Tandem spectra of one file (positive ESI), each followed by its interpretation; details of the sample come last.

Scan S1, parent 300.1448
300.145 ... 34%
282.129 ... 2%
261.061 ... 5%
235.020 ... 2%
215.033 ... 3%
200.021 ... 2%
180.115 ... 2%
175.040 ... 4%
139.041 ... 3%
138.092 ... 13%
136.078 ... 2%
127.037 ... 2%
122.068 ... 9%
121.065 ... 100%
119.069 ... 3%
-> Ion C14H22NO6+, likely [M+H]+ of C14H21NO6; structure open. A better scan would help confirm this. Estimated probability 0.84. Eluted at 0.3 min.
Chance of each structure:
  0.09 NCCc1ccc(OC2OC(CO)C(O)C(O)C2O)cc1 as [M+H]+ (in silico)
  0.05 4-Hydroxystyrene 4-O-galactopyranoside, C=Cc1ccc(OC2OC(CO)C(O)C(O)C2O)cc1 as [M+NH4]+
  0.86 none of these
Fragment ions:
  121.065: C8H9O+
  138.092: C8H12NO+
  300.145: precursor

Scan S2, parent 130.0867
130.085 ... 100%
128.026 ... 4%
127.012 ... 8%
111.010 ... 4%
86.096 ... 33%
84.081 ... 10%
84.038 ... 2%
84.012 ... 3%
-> Ion C6H12NO2+, likely [M+H]+ of C6H11NO2; structure open. Estimated probability 0.73. Eluted at 0.3 min.
Fragment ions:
  84.081: C5H10N+
  86.096: C5H12N+
  130.085: precursor

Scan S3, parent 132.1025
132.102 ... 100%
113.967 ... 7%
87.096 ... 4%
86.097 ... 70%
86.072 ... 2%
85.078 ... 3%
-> Tentatively Leucine, CC(C)CC(N)C(=O)O or a related isomer (C6H13NO2, [M+H]+). Estimated probability 0.61. Eluted at 0.3 min.
Chance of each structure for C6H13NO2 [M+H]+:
  0.61 Leucine, CC(C)CC(N)C(=O)O
  0.07 Isoleucine, CCC(C)C(N)C(=O)O
  0.32 none of these
Fragment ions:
  86.097: C5H12N+
  132.102: precursor

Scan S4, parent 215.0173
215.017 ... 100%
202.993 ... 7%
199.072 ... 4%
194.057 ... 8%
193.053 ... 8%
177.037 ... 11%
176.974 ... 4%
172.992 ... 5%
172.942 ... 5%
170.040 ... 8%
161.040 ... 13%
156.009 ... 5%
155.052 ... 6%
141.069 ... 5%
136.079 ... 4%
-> Ion formula probably C6H8NaO7+. This ion alone may not settle the call. Eluted at 0.3 min.

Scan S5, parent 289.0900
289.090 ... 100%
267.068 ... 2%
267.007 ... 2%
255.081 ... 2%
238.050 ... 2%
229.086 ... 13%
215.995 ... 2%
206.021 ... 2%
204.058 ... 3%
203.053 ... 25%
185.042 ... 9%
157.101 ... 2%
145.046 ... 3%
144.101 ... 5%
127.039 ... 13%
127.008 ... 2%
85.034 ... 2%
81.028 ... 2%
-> Ion formula probably C12H17O8+. A better scan would help confirm this. Estimated probability 0.88. Eluted at 0.4 min.
Fragment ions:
  127.039: C6H7O3+
  203.053: C8H11O6+
  289.090: precursor

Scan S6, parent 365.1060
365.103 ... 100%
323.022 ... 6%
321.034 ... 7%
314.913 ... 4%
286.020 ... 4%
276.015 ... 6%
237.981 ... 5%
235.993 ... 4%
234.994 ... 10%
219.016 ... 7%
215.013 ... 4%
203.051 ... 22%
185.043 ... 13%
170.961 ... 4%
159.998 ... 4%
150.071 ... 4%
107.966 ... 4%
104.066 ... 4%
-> Composition C12H22NaO11+; not identified further. A better scan would help confirm this. Eluted at 0.4 min.

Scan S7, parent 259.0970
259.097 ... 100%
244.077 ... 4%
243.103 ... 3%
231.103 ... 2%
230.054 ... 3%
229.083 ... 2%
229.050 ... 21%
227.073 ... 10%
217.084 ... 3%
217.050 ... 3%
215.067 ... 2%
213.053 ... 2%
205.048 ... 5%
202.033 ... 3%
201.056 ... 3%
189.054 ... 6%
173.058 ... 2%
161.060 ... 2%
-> Ion C15H15O4+, likely [M+H]+ of C15H14O4; structure open. Estimated probability 0.87. Eluted at 0.4 min.
Chance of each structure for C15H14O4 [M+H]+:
  0.24 Xanthoxyletin, COc1c2c(cc3oc(=O)ccc13)OC(C)(C)C=C2
  0.07 5-Methoxyseselin, COc1cc2c(c3oc(=O)ccc13)C=CC(C)(C)O2
  0.69 none of these
Fragment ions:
  161.060: C10H9O2+
  173.058: C11H9O2+
  189.054: C11H9O3+
  201.056: C12H9O3+
  205.048: C11H9O4+
  213.053: C13H9O3+
  217.050: C12H9O4+
  217.084: C13H13O3+
  229.050: C13H9O4+
  231.103: C14H15O3+
  259.097: precursor

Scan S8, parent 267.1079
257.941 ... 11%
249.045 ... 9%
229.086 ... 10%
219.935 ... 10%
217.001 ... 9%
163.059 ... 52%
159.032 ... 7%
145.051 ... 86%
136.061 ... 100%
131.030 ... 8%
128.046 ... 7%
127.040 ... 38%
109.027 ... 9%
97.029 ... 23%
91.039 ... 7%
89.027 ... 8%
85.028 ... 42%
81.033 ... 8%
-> Ion formula probably C10H19O8+. Estimated probability 0.57. Eluted at 0.4 min.
Fragment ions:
  81.033: C5H5O+
  85.028: C4H5O2+
  91.039: C3H7O3+
  97.029: C5H5O2+
  109.027: C6H5O2+
  127.040: C6H7O3+
  145.051: C6H9O4+
  163.059: C6H11O5+

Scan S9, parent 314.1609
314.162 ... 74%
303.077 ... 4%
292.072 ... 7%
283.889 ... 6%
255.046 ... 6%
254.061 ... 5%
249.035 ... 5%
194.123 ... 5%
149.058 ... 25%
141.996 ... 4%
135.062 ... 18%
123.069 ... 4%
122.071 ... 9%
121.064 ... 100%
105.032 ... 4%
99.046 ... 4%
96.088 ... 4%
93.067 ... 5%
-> Ion formula probably C15H24NO6+. A better scan would help confirm this. Estimated probability 0.77. Eluted at 0.4 min.
Fragment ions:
  105.032: C7H5O+
  121.064: C8H9O+
  149.058: C9H9O2+
  314.162: precursor

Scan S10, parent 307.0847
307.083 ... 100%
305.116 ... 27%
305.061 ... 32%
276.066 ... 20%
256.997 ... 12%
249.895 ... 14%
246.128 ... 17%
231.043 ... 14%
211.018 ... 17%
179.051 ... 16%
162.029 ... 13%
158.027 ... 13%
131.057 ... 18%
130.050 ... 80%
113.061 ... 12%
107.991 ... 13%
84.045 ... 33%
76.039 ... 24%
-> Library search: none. No formula scored well. Fragments with one fitting formula: 113.061 C6H9O2+, 84.045 C4H6NO+, 76.039 C2H6NO2+. Often a marker: 84.045 (glutamate or glutamine fragment); isomers are possible. Eluted at 0.4 min.

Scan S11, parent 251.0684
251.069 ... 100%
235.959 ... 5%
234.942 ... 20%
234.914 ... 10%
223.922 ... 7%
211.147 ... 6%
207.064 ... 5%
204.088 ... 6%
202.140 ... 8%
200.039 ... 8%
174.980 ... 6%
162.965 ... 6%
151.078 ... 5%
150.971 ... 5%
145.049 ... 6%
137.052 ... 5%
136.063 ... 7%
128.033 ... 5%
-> Composition C14H12NaO3+; not identified further. This ion alone may not settle the call. Eluted at 0.5 min.

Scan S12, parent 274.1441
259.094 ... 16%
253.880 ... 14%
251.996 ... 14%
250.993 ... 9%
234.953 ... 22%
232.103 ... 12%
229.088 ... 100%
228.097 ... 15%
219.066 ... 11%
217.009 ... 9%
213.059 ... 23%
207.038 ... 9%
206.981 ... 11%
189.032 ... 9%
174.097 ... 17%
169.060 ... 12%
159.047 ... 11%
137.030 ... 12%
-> Ion formula probably C16H20NO3+. A better scan would help confirm this. Some main peaks are unassigned, so the spectrum may be mixed. Eluted at 0.5 min.

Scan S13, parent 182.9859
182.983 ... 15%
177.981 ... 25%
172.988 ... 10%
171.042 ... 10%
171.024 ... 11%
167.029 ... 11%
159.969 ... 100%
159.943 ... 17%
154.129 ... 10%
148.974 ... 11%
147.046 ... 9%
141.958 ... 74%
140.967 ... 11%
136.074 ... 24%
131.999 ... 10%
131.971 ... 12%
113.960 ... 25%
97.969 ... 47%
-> Reads as inorganic or metal-containing ion. Estimated probability 0.80. Eluted at 0.5 min.

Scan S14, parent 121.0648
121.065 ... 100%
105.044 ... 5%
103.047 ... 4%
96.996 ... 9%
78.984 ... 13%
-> Ion formula probably C8H9O+. Eluted at 0.5 min.

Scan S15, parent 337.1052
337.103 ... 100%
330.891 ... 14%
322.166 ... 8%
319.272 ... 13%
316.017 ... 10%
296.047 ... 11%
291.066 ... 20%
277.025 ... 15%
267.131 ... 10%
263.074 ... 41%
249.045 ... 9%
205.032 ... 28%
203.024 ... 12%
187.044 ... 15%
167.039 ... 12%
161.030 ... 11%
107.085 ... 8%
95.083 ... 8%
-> Ion formula probably C16H21N2O2S2+. A better scan would help confirm this. Eluted at 0.5 min.

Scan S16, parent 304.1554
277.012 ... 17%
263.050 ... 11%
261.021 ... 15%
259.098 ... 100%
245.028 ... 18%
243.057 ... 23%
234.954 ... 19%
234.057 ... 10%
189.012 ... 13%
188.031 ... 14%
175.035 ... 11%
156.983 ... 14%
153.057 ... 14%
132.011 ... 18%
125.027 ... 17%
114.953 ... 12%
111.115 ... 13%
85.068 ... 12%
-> Ion formula probably C17H22NO4+. A better scan would help confirm this. Some main peaks are unassigned, so the spectrum may be mixed. Eluted at 0.5 min.

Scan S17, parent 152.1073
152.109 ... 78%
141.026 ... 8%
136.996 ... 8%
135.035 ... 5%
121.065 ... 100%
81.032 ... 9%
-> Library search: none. Formula candidates: C9H14NO+ (score 0.45, explains 62%). Mass differences fit CH5N to 121.065. Eluted at 0.5 min.

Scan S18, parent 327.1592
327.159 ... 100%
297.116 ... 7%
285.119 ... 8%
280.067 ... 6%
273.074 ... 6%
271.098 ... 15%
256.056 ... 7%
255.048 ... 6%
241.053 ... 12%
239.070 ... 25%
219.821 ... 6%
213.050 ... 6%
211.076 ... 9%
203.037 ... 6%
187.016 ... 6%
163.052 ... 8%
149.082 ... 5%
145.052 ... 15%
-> Ion formula probably C20H23O4+. Eluted at 0.6 min.

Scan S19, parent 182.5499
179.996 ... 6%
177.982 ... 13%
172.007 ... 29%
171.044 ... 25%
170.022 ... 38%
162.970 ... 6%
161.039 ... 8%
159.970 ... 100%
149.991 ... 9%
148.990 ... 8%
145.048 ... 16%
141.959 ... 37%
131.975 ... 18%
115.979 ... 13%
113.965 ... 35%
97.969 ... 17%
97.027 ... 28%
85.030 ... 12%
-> Reads as inorganic or metal-containing ion. A better scan would help confirm this. Estimated probability 0.77. Eluted at 0.6 min.

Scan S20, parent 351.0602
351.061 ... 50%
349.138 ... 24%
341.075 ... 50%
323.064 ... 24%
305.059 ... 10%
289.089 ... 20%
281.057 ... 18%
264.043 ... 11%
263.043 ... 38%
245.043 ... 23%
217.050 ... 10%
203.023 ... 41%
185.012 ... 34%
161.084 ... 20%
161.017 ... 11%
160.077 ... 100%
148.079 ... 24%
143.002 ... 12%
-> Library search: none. No formula scored well. Mass differences fit CO to 323.064. Eluted at 0.6 min.

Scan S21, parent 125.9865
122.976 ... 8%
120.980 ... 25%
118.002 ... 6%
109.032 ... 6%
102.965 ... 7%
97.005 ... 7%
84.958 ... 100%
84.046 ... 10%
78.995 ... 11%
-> Reads as calcium adduct ion (CaC3H4NO2+). Estimated probability 0.65. Eluted at 0.6 min.

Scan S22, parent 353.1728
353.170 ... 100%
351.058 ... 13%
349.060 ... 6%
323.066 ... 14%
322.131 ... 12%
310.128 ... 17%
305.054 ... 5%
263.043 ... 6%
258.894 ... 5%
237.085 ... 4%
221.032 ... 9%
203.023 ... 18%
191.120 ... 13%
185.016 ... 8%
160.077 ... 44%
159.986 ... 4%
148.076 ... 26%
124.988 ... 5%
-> Tentatively CNCCc1c[nH]c2ccc(OC3OC(CO)C(O)C(O)C3O)cc12 or a related isomer (C17H24N2O6, [M+H]+). A better scan would help confirm this. Estimated probability 0.56. Eluted at 0.6 min.
Chance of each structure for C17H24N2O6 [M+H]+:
  0.56 CNCCc1c[nH]c2ccc(OC3OC(CO)C(O)C(O)C3O)cc12
  0.03 CNCCc1c[nH]c2cc(OC3OC(CO)C(O)C(O)C3O)ccc12 (in silico)
  0.41 none of these
Fragment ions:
  148.076: C9H10NO+
  160.077: C10H10NO+
  237.085: C11H13N2O4+
  310.128: C15H20NO6+
  322.131: C16H20NO6+
  353.170: precursor

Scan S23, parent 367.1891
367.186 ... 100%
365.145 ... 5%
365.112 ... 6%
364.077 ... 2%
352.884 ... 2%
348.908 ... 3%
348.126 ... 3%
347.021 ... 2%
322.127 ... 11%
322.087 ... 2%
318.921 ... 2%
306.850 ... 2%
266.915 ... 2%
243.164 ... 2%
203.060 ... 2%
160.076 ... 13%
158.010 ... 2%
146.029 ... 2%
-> Composition C18H27N2O6+; not identified further. A better scan would help confirm this. Eluted at 0.7 min.

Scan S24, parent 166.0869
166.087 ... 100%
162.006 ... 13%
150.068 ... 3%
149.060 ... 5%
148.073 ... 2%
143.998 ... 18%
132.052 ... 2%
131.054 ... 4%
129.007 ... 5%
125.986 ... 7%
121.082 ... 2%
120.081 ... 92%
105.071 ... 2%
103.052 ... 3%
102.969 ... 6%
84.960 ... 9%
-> [M+H]+ of C9H11NO2, probably Phenylalanine, NC(Cc1ccccc1)C(=O)O. A better scan would help confirm this. Estimated probability 0.87. Eluted at 0.7 min.
Chance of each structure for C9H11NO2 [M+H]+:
  0.87 Phenylalanine, NC(Cc1ccccc1)C(=O)O
  0.13 none of these
Fragment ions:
  120.081: C8H10N+ phenylalanine immonium
  149.060: C9H9O2+
  166.087: precursor

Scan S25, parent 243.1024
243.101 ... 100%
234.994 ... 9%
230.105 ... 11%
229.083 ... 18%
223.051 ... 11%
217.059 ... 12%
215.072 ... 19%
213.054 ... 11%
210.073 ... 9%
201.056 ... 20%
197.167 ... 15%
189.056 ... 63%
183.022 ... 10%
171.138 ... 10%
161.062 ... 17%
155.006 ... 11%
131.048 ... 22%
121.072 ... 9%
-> Ion C15H15O3+, likely [M+H]+ of C15H14O3; structure open. Eluted at 0.8 min.

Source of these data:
Species: Citrus sinensis
Instrument: maXis 4G
Preparation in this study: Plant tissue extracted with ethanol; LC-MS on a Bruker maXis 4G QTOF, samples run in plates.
Strain: Hamlin
Hlb disease rating: 3
Material: Budwood
Genotype: rootstock: Swingle
Project: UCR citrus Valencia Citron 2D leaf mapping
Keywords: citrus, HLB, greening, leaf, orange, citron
